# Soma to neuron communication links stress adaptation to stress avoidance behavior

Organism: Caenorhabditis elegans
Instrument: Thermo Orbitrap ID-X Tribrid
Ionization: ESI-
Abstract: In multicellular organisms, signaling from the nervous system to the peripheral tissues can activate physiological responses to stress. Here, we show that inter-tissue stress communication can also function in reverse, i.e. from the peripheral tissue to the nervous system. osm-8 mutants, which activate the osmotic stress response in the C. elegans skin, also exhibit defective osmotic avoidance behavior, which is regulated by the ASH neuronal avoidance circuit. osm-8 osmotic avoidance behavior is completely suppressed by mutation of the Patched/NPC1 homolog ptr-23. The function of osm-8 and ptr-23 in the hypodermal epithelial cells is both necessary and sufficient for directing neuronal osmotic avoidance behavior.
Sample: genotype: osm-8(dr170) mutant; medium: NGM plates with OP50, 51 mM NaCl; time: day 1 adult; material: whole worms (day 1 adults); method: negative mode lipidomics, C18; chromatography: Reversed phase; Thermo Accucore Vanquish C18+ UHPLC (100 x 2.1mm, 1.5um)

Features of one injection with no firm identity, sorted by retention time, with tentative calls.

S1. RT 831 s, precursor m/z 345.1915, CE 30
321.272 11
274.338 11
87.009 18 C3H3O3-
59.014 100 C2H3O2-
57.035 17 C3H5O-
Assignment: Tentative composition C17H29O7-. Estimated probability 0.85. The spectrum may be mixed.

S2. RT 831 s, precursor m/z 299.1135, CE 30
281.211 26
217.992 22
217.003 22
170.216 25
135.925 27
129.829 21
87.009 82 C3H3O3-
59.014 100 C2H3O2-
Assignment: Tentative composition C14H19O7-. This scan alone may not settle the call. Estimated probability 0.88. The spectrum may be mixed.

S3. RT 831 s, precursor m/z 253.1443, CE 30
209.155 100 C13H21O2- (loss of CO2)
171.103 31 C9H15O3- (loss of C5H6O)
132.132 14
Assignment: Likely formula C14H22O4 ([M-H]-, ion C14H21O4-). Estimated probability 0.75. The spectrum may be mixed.
Candidates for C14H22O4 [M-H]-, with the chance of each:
- 0.26 C=C1C(=O)OC(CCCCCCCC)C1C(=O)O
- 0.05 4-methyl-2-octyl-5-oxo-2H-furan-3-carboxylic acid, CCCCCCCCC1OC(=O)C(C)=C1C(=O)O
- 0.69 something else

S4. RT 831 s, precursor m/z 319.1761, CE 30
81.380 19
78.166 18
66.238 16
59.014 100 C2H3O2-
Assignment: Ion formula C15H27O7-; adduct and structure open. This scan alone may not settle the call. Estimated probability 0.91. The spectrum may be mixed.

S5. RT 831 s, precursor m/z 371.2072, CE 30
371.209 54 precursor
337.278 29
221.953 26
220.892 25
143.071 35 C7H11O3-
87.009 39 C3H3O3-
68.895 26
59.014 100 C2H3O2-
Assignment: Ion formula C19H31O7-; adduct and structure open. This scan alone may not settle the call. Estimated probability 0.91. The spectrum may be mixed.

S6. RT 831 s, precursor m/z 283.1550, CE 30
283.156 100 precursor
239.167 58
99.045 89 C5H7O2-
81.034 68 C5H5O-
Assignment: Tentative composition C15H23O5-. Estimated probability 0.66. The spectrum may be mixed.

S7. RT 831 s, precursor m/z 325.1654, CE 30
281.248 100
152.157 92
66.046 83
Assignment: Tentative composition C17H25O6-. This ion alone may not settle the call. The spectrum may be mixed.

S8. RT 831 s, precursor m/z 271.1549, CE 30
271.156 92 precursor
227.131 59
213.150 72 C12H21O3- (loss of C2H2O2)
169.087 51 C9H13O3-
167.073 49
117.962 55
111.045 62 C6H7O2-
87.009 100 C3H3O3-
81.973 52
59.014 73 C2H3O2-
Assignment: Tentative composition C14H23O5-. Estimated probability 0.61. The spectrum may be mixed.
